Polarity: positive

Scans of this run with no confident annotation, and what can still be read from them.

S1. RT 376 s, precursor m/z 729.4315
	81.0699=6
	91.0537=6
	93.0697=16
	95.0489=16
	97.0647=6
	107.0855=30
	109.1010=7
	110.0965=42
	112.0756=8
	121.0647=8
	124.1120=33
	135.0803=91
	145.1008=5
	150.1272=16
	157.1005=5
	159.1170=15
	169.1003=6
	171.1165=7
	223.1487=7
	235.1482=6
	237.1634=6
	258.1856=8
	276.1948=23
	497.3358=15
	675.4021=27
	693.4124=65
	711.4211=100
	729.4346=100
Small ions: 150.1272 C10H16N+, 135.0803 C9H11O+, 124.1120 C8H14N+, 110.0965 C7H12N+, 107.0855 C8H11+.

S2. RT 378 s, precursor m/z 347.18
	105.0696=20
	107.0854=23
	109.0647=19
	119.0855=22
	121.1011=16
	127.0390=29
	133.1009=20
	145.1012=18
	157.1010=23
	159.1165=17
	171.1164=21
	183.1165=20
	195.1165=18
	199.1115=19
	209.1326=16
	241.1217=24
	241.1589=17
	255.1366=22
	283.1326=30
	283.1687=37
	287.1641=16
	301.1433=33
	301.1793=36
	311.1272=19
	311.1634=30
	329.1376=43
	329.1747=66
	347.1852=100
Likely calcium adduct ion: CaC15H33NO3S+.

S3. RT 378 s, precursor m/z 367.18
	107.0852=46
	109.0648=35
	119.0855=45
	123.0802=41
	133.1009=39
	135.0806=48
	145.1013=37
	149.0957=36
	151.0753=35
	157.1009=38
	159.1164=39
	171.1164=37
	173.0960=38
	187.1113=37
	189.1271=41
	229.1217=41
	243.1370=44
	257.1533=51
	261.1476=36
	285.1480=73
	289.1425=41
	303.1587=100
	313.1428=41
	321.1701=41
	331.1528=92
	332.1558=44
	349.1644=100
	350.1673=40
Likely calcium adduct ion: CaC18H31O5+.

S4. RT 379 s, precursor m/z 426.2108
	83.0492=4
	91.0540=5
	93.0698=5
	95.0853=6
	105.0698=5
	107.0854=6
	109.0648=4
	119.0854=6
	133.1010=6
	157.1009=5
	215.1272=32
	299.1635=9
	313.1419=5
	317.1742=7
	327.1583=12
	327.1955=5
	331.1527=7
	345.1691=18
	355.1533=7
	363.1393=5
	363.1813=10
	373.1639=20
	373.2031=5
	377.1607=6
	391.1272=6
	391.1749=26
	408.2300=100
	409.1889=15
Small ions: 119.0854 C9H11+, 107.0854 C8H11+, 105.0698 C8H9+, 95.0853 C7H11+, 93.0698 C7H9+.

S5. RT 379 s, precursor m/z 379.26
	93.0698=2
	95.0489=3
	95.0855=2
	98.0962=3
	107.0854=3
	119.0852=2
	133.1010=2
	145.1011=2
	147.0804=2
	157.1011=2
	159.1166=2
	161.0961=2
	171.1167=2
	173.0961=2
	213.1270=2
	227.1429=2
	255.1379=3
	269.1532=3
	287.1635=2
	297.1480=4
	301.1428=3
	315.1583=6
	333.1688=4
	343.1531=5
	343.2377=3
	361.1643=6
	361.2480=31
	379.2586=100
Small ions: 171.1167 C13H15+, 107.0854 C8H11+, 98.0962 C6H12N+, 95.0489 C6H7O+, 93.0698 C7H9+.

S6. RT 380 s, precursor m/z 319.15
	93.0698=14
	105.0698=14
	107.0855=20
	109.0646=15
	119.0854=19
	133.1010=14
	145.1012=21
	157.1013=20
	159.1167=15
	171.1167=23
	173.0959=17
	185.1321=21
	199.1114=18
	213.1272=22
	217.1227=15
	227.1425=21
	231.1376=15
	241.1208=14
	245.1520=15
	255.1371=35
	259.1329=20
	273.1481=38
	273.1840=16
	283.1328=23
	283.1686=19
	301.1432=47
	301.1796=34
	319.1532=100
Small ions: 159.1167 C12H15+, 157.1013 C12H13+, 119.0854 C9H11+, 109.0646 C7H9O+, 107.0855 C8H11+.

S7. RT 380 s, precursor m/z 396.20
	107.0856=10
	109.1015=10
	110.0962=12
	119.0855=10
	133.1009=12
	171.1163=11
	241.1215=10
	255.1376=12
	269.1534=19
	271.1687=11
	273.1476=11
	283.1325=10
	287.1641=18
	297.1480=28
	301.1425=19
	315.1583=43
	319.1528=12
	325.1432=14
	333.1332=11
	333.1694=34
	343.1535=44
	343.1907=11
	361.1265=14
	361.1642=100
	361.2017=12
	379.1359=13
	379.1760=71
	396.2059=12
Small ions: 171.1163 C13H15+, 119.0855 C9H11+, 110.0962 C7H12N+, 109.1015 C8H13+, 107.0856 C8H11+.

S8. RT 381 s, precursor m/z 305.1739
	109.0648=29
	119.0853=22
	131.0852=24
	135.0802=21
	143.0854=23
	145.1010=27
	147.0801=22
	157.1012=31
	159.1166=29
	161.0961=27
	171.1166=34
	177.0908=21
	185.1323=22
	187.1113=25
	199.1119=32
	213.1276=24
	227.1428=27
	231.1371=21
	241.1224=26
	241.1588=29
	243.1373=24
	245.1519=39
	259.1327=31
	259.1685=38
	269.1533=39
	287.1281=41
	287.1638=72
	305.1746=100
Small ions: 171.1166 C13H15+, 159.1166 C12H15+, 157.1012 C12H13+, 131.0852 C10H11+, 109.0648 C7H9O+.

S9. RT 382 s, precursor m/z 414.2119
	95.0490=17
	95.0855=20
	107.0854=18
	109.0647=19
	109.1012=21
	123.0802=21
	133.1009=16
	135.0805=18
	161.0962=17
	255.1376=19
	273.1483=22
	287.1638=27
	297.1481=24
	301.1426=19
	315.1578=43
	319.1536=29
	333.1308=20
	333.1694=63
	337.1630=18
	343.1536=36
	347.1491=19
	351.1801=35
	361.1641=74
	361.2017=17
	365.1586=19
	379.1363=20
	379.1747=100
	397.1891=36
Small ions: 123.0802 C8H11O+, 109.1012 C8H13+, 109.0647 C7H9O+, 107.0854 C8H11+, 95.0855 C7H11+.

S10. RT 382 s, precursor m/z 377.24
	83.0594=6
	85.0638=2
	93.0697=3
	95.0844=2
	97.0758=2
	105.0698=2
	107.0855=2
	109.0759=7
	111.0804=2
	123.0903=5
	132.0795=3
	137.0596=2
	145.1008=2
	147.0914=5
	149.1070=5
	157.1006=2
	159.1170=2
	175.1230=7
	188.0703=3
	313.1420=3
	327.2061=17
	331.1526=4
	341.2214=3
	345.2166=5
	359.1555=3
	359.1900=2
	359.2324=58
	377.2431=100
Small ions: 149.1070 C9H13N2+, 147.0914 C9H11N2+, 109.0759 C6H9N2+, 93.0697 C7H9+.

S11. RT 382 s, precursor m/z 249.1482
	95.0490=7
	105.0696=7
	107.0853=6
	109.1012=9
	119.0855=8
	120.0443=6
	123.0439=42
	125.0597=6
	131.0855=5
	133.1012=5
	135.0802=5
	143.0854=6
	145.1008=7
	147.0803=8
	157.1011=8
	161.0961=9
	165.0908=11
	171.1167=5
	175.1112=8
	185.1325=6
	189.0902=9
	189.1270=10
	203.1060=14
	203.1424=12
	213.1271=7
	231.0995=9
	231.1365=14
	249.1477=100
Small ions: 157.1011 C12H13+, 123.0439 C7H7O2+, 119.0855 C9H11+, 109.1012 C8H13+, 95.0490 C6H7O+.

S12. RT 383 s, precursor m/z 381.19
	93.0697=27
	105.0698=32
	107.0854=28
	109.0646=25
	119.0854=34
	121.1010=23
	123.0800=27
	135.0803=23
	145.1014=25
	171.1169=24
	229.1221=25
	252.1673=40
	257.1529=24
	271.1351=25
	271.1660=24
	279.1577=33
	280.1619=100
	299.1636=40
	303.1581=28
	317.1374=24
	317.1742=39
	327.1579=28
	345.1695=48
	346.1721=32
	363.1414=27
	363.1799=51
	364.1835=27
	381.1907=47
Small ions: 123.0800 C8H11O+, 119.0854 C9H11+, 107.0854 C8H11+, 105.0698 C8H9+, 93.0697 C7H9+.

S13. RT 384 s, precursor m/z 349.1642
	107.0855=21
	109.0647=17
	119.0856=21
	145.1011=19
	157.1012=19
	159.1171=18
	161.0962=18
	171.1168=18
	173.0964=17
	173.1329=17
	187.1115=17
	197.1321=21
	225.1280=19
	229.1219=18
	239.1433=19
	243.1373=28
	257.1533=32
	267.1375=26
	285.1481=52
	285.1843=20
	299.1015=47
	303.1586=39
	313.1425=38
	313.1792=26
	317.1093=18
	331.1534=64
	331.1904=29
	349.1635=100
Small ions: 171.1168 C13H15+, 159.1171 C12H15+, 157.1012 C12H13+, 119.0856 C9H11+, 107.0855 C8H11+.

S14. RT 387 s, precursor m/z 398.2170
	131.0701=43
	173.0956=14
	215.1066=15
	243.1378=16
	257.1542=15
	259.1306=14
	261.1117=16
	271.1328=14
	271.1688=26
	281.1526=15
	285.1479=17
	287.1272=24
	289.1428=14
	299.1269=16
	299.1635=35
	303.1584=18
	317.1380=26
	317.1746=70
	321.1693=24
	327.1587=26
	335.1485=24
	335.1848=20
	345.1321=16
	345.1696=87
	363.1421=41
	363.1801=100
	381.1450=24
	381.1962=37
Small ions: 131.0701 C6H11O3+.

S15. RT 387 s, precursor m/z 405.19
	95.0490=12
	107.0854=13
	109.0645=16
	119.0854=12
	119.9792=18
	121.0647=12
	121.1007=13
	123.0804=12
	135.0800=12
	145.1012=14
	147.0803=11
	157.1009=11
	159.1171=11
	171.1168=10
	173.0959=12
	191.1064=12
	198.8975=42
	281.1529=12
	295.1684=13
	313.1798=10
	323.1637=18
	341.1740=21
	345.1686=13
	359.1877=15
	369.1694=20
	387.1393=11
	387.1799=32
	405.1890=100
Small ions: 135.0800 C9H11O+, 121.1007 C9H13+, 119.0854 C9H11+, 109.0645 C7H9O+, 107.0854 C8H11+.

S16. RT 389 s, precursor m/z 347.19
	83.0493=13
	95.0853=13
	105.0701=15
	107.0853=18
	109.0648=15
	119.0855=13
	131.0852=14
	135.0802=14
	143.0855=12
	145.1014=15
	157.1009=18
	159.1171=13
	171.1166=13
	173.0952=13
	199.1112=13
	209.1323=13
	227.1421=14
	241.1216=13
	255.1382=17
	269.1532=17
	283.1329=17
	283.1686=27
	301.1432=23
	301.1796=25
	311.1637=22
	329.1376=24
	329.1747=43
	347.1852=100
Small ions: 157.1009 C12H13+, 135.0802 C9H11O+, 109.0648 C7H9O+, 107.0853 C8H11+, 105.0701 C8H9+.

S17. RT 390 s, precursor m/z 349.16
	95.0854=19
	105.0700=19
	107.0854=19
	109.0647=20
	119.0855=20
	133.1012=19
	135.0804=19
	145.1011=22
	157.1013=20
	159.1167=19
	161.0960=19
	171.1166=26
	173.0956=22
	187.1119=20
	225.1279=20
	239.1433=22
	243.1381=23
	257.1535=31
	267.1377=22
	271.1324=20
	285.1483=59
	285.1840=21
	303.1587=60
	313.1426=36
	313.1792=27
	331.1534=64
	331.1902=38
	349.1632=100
Likely calcium adduct ion: CaC14H31NO4S+.

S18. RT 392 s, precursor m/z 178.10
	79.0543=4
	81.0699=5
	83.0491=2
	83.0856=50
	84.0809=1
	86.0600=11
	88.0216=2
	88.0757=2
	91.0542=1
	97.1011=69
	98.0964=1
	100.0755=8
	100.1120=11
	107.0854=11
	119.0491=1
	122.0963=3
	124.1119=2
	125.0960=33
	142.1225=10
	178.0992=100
Small ions: 125.0960 C8H13O+, 107.0854 C8H11+, 97.1011 C7H13+, 86.0600 C4H8NO+, 83.0856 C6H11+.

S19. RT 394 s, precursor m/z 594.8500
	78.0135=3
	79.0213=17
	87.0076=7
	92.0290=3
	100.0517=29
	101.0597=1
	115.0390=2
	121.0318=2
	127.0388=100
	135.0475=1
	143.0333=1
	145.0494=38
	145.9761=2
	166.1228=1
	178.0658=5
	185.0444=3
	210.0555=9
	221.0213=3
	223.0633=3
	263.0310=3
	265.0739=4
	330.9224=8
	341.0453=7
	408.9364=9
Small ions: 145.0494 C6H9O4+, 127.0388 C6H7O3+, 87.0076 C3H3O3+.
